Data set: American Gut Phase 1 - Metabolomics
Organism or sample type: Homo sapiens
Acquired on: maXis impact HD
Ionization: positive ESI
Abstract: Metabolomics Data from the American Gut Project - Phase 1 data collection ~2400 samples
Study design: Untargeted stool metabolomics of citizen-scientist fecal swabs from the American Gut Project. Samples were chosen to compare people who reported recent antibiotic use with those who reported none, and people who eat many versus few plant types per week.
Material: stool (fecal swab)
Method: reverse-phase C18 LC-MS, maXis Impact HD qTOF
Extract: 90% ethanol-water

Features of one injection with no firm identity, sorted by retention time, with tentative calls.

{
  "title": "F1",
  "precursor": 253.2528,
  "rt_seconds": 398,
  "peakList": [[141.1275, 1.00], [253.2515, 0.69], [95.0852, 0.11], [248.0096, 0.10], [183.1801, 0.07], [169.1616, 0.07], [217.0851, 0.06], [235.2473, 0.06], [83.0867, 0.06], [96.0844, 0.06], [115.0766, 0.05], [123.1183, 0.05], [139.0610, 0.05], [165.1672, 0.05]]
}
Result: Ion C17H33O+, likely [M+H]+ of C17H32O; structure open. Confidence 0.89.
Peaks: m/z 95.0852 C7H11+ (loss of C10H22O); m/z 141.1275 C9H17O+ (loss of C8H16); m/z 253.2515 C17H33O+ precursor
Ranked candidates for C17H32O [M+H]+: heptadec-16-en-7-one, C=CCCCCCCCCC(=O)CCCCCC, p=0.16; Siphonarienone, CCCC(C)CC(C)CC(C)C=C(C)C(=O)CC, p=0.14; heptadec-6-en-2-one, CCCCCCCCCCC=CCCCC(C)=O, p=0.05; 1,16-Heptadecadien-3-one, C=CCCCCCCCCCCCCC(=O)CC, p=0.04; something else, p=0.61

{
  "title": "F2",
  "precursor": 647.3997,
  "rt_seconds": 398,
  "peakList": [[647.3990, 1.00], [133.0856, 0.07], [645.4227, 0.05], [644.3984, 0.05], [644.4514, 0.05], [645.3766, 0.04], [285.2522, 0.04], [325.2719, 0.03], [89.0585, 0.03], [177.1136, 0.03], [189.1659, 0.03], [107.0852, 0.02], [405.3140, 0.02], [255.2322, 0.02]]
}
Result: Tentative composition C33H59O12+.

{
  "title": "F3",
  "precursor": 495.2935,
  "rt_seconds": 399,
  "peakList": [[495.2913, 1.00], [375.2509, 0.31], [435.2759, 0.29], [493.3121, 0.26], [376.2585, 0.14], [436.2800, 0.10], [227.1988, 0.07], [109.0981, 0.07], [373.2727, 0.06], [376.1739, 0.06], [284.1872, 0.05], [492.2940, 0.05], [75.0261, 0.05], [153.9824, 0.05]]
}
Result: Composition C25H44NaO8+; not identified further. This scan alone may not settle the call. Confidence 0.91.
Peaks: m/z 435.2759 C25H39O6+ (loss of H5NaO2); m/z 495.2913 C25H44NaO8+ precursor

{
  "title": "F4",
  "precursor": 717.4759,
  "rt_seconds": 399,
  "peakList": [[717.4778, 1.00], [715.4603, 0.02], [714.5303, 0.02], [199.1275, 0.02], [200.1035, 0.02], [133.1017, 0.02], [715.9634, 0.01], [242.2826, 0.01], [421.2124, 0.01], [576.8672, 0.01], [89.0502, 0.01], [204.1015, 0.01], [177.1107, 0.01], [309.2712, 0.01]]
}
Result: Tentative composition C38H69O12+. This scan alone may not settle the call.

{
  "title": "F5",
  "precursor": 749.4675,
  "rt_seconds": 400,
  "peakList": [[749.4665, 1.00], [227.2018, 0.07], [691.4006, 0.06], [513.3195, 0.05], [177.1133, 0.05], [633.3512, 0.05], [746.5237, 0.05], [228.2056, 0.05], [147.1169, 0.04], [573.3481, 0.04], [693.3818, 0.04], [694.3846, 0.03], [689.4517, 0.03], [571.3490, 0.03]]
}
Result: Composition C36H70NaO14+; not identified further. This ion alone may not settle the call.

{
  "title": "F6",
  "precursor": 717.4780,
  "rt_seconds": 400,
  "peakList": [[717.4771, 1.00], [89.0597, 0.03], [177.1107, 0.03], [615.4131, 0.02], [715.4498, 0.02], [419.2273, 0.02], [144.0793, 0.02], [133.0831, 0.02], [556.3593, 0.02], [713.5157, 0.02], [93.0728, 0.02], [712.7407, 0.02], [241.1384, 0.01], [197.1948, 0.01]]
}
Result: Tentative composition C38H69O12+.

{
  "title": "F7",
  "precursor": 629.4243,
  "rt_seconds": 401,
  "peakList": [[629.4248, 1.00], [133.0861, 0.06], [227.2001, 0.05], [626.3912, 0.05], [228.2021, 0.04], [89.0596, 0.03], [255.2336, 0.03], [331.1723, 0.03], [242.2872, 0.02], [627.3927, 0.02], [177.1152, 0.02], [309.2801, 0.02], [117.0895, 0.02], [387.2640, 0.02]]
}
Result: Tentative composition C34H61O10+. This scan alone may not settle the call.

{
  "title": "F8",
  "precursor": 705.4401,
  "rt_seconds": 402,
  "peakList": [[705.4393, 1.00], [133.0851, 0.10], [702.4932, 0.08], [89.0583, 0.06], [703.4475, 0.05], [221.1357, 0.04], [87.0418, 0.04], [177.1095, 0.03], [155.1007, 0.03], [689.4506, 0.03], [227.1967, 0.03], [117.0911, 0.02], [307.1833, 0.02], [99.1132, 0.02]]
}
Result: Tentative composition C34H66NaO13+. This scan alone may not settle the call.

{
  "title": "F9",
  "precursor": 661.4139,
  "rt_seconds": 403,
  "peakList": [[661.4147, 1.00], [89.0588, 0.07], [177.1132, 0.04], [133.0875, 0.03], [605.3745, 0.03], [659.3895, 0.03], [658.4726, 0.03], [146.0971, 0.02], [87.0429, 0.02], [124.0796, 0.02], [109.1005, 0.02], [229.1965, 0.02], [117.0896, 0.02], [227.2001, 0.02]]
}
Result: Tentative composition C34H61O12+. This scan alone may not settle the call.

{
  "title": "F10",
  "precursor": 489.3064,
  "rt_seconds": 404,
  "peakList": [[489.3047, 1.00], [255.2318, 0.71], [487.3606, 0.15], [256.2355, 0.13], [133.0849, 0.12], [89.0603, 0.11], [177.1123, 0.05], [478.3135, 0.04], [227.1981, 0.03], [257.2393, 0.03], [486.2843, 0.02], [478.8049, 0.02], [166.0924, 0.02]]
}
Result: Tentative composition C25H45O9+. This spectrum alone may not be enough to confirm it. Confidence 0.63.
Peaks: m/z 89.0603 C4H9O2+; m/z 177.1123 C8H17O4+; m/z 255.2318 C16H31O2+; m/z 489.3047 C25H45O9+ precursor

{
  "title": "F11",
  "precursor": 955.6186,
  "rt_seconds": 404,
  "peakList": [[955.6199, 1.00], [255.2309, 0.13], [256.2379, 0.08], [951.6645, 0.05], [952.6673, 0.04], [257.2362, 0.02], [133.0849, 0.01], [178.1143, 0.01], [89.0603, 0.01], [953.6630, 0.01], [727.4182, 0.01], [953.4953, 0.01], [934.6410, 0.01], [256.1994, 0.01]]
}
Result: Composition C46H92NaO18+; not identified further. This ion alone may not settle the call.

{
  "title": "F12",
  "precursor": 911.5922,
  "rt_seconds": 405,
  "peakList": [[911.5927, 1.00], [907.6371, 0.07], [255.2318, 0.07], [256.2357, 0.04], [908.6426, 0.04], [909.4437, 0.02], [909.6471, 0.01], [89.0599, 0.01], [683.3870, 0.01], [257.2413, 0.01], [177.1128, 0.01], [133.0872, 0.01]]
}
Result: Tentative composition C44H88NaO17+.

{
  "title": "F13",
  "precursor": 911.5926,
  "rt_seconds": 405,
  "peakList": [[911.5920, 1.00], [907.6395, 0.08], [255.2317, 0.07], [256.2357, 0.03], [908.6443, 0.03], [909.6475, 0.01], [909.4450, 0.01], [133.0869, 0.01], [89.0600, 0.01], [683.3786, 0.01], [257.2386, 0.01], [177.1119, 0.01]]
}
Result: Tentative composition C44H88NaO17+.

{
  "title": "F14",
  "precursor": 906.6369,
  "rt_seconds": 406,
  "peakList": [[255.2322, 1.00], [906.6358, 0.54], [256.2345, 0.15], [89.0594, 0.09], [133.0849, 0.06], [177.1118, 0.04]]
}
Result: [M+NH4]+ of C44H88O17; probably CCCCCCCCCCCCCC(=O)OCCOCCOCCOCCOCCOCCOCCOCCOCCOCCOCCOCCOCCOCCOCCO or a near isomer. Class: Fatty Acyls. Confidence 0.78.
Peaks: m/z 89.0594 C4H9O2+; m/z 177.1118 C8H17O4+; m/z 255.2322 C16H31O2+; m/z 906.6358 C44H92NO17+ precursor
Ranked candidates for C44H88O17 [M+NH4]+: CCCCCCCCCCCCCC(=O)OCCOCCOCCOCCOCCOCCOCCOCCOCCOCCOCCOCCOCCOCCOCCO, p=0.78; something else, p=0.22

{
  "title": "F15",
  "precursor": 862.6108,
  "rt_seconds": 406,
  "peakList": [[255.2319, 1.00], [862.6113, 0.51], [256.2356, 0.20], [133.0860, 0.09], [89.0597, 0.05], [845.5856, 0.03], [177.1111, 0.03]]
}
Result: [M+NH4]+ of C42H84O16; probably CCCCCCCCCCCCCC(=O)OCCOCCOCCOCCOCCOCCOCCOCCOCCOCCOCCOCCOCCOCCO or a near isomer. Class: Fatty Acyls. Confidence 0.78.
Peaks: m/z 89.0597 C4H9O2+; m/z 255.2319 C16H31O2+; m/z 862.6113 C42H88NO16+ precursor
Ranked candidates for C42H84O16 [M+NH4]+: CCCCCCCCCCCCCC(=O)OCCOCCOCCOCCOCCOCCOCCOCCOCCOCCOCCOCCOCCOCCO, p=0.78; something else, p=0.22

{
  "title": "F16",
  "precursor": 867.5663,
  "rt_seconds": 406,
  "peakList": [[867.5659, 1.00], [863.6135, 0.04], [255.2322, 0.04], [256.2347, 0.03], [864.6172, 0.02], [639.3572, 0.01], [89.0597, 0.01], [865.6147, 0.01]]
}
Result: Tentative composition C42H84NaO16+. This ion alone may not settle the call.

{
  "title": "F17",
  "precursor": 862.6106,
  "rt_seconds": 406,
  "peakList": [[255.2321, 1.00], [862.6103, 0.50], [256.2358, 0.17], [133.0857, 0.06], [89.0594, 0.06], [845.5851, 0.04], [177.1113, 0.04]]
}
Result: [M+NH4]+ of C42H84O16; probably CCCCCCCCCCCCCC(=O)OCCOCCOCCOCCOCCOCCOCCOCCOCCOCCOCCOCCOCCOCCO or a near isomer. Class: Fatty Acyls. Confidence 0.78.
Peaks: m/z 89.0594 C4H9O2+; m/z 255.2321 C16H31O2+; m/z 862.6103 C42H88NO16+ precursor
Ranked candidates for C42H84O16 [M+NH4]+: CCCCCCCCCCCCCC(=O)OCCOCCOCCOCCOCCOCCOCCOCCOCCOCCOCCOCCOCCOCCO, p=0.78; something else, p=0.22

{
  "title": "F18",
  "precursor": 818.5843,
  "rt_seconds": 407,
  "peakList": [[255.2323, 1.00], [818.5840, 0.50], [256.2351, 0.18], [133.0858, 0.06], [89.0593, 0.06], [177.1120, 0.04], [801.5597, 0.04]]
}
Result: [M+NH4]+ of C40H80O15; probably CCCCCCCCCCCCCC(=O)OCCOCCOCCOCCOCCOCCOCCOCCOCCOCCOCCOCCOCCO or a near isomer. Confidence 0.78.
Peaks: m/z 89.0593 C4H9O2+; m/z 177.1120 C8H17O4+; m/z 255.2323 C16H31O2+; m/z 818.5840 C40H84NO15+ precursor
Ranked candidates for C40H80O15 [M+NH4]+: CCCCCCCCCCCCCC(=O)OCCOCCOCCOCCOCCOCCOCCOCCOCCOCCOCCOCCOCCO, p=0.78; something else, p=0.22

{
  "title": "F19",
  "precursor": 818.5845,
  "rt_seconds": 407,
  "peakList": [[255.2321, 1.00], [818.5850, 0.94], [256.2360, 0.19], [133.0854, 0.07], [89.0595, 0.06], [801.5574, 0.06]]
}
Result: [M+NH4]+ of C40H80O15; probably CCCCCCCCCCCCCC(=O)OCCOCCOCCOCCOCCOCCOCCOCCOCCOCCOCCOCCOCCO or a near isomer. Class: Fatty Acyls. Confidence 0.78.
Peaks: m/z 89.0595 C4H9O2+; m/z 255.2321 C16H31O2+; m/z 801.5574 C40H81O15+ (loss of NH3); m/z 818.5850 C40H84NO15+ precursor
Ranked candidates for C40H80O15 [M+NH4]+: CCCCCCCCCCCCCC(=O)OCCOCCOCCOCCOCCOCCOCCOCCOCCOCCOCCOCCOCCO, p=0.78; something else, p=0.22

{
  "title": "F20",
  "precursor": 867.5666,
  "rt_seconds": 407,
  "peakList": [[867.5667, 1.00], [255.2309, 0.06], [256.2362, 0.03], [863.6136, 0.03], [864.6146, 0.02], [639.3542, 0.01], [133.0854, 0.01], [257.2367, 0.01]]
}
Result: Tentative composition C42H84NaO16+. This ion alone may not settle the call.

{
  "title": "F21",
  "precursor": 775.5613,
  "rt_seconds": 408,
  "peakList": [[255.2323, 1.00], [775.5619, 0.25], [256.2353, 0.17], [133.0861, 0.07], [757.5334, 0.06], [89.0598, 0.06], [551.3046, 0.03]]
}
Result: Tentative composition C39H81O14+. The selected precursor is its M+2 isotope peak. Confidence 0.69.

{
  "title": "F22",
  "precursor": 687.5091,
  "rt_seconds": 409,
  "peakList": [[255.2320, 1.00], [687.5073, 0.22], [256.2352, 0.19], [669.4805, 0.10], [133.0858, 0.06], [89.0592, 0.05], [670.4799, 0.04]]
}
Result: Tentative composition C35H73O12+. The selected precursor is its M+2 isotope peak. Confidence 0.62.

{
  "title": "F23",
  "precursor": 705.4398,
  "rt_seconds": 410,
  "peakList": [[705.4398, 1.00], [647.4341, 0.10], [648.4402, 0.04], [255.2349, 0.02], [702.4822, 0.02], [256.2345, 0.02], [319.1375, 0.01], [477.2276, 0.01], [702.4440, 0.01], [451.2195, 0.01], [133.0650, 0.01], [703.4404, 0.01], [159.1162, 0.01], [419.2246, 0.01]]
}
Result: Ion C34H66NaO13+, likely [M+Na]+ of C34H66O13; structure open. Confidence 0.90.
Peaks: m/z 133.0650 C9H9O+; m/z 159.1162 C12H15+; m/z 419.2246 C18H36NaO9+; m/z 451.2195 C20H35O11+; m/z 477.2276 C20H38NaO11+; m/z 705.4398 C34H66NaO13+ precursor
Ranked candidates for C34H66O13 [M+Na]+: CCCCCCCCCCCCCC(=O)OCCOCCOCCOCCOCCOCCOCCOCCOCCOCC(=O)O (in silico), p=0.22; something else, p=0.78

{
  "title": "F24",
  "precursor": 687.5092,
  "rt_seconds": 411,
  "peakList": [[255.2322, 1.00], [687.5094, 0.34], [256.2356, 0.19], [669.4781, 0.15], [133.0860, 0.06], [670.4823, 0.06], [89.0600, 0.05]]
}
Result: Tentative composition C35H73O12+. The selected precursor is its M+2 isotope peak. Confidence 0.67.

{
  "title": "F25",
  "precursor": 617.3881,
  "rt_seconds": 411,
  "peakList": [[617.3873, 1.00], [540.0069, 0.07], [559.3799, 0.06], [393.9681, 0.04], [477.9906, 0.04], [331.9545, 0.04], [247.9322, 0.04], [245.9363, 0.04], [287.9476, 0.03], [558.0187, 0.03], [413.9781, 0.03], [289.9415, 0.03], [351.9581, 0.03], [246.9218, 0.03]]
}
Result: Tentative composition C30H58NaO11+. This scan alone may not settle the call.

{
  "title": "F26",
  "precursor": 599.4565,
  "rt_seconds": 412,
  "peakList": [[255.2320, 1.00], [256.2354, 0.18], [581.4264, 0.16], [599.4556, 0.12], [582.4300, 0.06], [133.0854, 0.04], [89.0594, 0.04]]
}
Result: Tentative composition C31H65O10+. The selected precursor is its M+2 isotope peak. Confidence 0.50.

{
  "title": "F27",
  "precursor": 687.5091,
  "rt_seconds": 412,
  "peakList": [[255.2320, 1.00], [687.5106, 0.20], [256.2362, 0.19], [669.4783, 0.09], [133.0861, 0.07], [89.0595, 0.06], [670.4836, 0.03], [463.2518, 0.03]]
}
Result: Tentative composition C35H73O12+. Class: Organooxygen compounds. The selected precursor is its M+2 isotope peak. Confidence 0.71.

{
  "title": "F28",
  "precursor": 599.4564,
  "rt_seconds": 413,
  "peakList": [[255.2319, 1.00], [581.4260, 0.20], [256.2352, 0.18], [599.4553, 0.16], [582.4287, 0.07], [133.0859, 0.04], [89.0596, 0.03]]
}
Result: Tentative composition C31H65O10+. The selected precursor is its M+2 isotope peak. Confidence 0.63.

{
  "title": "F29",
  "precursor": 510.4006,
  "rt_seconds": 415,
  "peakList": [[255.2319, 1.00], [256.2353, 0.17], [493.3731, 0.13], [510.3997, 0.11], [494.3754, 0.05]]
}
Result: Tentatively CCCCCCCCCCCCCC(=O)OCCOCCOCCOCCOCCOCCO or a related isomer (C26H52O8, [M+NH4]+). Class: Fatty Acyls. Confidence 0.60.
Peaks: m/z 255.2319 C16H31O2+; m/z 493.3731 C26H53O8+ (loss of NH3); m/z 510.3997 C26H56NO8+ precursor
Ranked candidates for C26H52O8 [M+NH4]+: CCCCCCCCCCCCCC(=O)OCCOCCOCCOCCOCCOCCO, p=0.60; something else, p=0.40
